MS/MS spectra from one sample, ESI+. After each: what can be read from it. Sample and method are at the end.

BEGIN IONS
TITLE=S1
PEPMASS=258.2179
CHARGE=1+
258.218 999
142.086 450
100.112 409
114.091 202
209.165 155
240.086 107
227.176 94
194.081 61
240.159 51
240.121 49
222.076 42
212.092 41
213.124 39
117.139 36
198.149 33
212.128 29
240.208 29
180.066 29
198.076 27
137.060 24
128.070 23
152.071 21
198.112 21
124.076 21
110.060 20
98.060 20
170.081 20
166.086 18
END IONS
Likely formula C13H27N3O2 ([M+H]+, ion C13H28N3O2+). tR 110 s.

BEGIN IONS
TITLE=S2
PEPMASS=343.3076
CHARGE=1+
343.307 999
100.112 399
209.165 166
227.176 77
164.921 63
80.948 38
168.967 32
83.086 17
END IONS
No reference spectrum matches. Tentative formulas, best first: C18H39N4O2+, score 0.72. Top candidate: [M+H]+ of C18H38N4O2. By mass alone: 100.112 C6H14N+. tR 42 s.

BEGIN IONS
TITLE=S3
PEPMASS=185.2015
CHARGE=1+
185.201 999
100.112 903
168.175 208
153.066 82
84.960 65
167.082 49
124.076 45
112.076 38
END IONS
Likely formula C11H24N2 ([M+H]+, ion C11H25N2+). Likely class: Organonitrogen compounds. tR 55 s.
Chance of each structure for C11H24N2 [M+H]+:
N'-cyclopentylhexane-1,6-diamine, NCCCCCCNC1CCCC1 0.50
not listed 0.50

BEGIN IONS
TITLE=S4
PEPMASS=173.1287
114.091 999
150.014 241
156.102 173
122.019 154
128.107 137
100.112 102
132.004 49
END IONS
Fragments: 156.102 C8H14NO2+, 128.107 C7H14NO+, 114.091 C6H12NO+. Likely formula C8H16N2O2 ([M+H]+, ion C8H17N2O2+). tR 89 s.

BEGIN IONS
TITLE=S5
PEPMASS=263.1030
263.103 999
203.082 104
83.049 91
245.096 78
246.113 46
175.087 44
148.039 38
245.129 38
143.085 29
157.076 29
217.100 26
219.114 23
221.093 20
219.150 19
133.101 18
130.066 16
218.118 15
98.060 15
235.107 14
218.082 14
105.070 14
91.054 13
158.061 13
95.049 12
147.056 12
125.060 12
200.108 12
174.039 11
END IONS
Ion formula C13H15N2O4+; adduct and structure open. A better scan would help confirm this. tR 88 s.

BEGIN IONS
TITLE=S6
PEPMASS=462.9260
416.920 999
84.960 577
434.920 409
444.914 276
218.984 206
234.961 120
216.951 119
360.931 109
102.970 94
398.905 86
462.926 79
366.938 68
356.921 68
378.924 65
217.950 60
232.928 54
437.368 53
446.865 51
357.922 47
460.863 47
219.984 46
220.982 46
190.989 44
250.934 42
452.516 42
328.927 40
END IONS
Reads as inorganic or metal-containing ion. tR 35 s.

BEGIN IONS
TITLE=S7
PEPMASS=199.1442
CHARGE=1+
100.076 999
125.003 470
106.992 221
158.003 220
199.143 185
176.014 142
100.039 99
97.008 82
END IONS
Peaks explained: 100.076 C5H10NO+, 100.039 C4H6NO2+. Ion formula C10H19N2O2+; adduct and structure open. tR 95 s.

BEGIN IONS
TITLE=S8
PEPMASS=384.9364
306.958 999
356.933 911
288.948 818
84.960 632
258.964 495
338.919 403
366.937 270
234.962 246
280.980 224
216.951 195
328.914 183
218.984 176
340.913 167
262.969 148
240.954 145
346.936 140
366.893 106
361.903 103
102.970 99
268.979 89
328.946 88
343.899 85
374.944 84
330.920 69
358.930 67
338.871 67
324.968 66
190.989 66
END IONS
Reads as inorganic or metal-containing ion. tR 35 s.

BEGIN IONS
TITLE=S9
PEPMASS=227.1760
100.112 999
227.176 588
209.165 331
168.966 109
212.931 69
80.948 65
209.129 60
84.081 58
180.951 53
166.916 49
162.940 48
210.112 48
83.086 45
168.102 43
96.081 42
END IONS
Fragments: 209.165 C12H21N2O+, 100.112 C6H14N+. Likely formula C12H22N2O2 ([M+H]+, ion C12H23N2O2+). tR 41 s.
Chance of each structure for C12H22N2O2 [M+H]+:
1,8-diazacyclotetradecane-2,7-dione, O=C1CCCCC(=O)NCCCCCCN1 0.45
not listed 0.55

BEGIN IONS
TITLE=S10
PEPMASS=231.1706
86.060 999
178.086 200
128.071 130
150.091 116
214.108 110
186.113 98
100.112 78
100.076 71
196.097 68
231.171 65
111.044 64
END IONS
Likely formula C11H22N2O3 ([M+H]+, ion C11H23N2O3+). tR 83 s.

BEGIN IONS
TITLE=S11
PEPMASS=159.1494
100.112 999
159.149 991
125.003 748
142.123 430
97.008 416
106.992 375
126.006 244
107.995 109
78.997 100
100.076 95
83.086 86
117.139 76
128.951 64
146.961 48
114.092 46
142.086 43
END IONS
Likely formula C8H18N2O ([M+H]+, ion C8H19N2O+). tR 61 s.

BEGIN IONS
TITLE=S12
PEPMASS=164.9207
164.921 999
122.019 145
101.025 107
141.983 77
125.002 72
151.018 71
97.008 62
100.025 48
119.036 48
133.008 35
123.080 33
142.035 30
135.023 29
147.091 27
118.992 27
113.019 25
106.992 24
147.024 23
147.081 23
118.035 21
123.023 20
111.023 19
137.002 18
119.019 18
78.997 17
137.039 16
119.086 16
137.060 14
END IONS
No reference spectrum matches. No formula scored well. tR 45 s.

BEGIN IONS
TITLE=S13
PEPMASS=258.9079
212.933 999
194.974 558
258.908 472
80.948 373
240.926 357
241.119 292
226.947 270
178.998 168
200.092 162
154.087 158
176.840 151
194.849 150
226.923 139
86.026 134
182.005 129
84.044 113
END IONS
Reads as inorganic or metal-containing ion. tR 45 s.

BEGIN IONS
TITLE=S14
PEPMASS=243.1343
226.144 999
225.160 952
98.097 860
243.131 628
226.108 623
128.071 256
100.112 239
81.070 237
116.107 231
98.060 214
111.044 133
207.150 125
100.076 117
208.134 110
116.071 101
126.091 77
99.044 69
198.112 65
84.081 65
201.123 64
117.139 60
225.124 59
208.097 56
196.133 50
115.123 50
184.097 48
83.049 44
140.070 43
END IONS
Tentative composition C11H19N2O4+. tR 82 s.

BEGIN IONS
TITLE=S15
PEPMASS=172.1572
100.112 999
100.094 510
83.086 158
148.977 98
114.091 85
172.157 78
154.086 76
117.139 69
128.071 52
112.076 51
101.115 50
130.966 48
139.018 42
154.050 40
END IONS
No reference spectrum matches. No formula scored well. By mass alone: 117.139 C6H17N2+, 114.091 C6H12NO+, 100.112 C6H14N+. tR 77 s.

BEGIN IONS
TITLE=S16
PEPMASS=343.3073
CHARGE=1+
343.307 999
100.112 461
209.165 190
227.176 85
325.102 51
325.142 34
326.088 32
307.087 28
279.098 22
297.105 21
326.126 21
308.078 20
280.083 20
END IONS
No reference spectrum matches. Tentative formulas, best first: C18H39N4O2+, score 0.39. By mass alone: 100.112 C6H14N+. tR 88 s.

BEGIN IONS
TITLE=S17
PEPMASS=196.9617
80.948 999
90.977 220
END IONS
Reads as inorganic or metal-containing ion. tR 40 s.

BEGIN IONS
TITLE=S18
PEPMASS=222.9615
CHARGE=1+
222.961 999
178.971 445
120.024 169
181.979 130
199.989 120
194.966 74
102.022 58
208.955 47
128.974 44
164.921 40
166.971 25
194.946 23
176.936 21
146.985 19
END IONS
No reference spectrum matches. No formula scored well. Mass differences fit CO to 194.966, CO2 to 178.971. tR 47 s.

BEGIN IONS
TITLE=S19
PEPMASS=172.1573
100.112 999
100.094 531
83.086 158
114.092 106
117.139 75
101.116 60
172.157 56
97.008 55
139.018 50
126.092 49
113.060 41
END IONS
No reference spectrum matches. No formula scored well. By mass alone: 117.139 C6H17N2+, 114.092 C6H12NO+, 100.112 C6H14N+. tR 42 s.

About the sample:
Source given for the study: environmental samples
Acquired on: Q Exactive
Setting: dark incubation experiment
Material: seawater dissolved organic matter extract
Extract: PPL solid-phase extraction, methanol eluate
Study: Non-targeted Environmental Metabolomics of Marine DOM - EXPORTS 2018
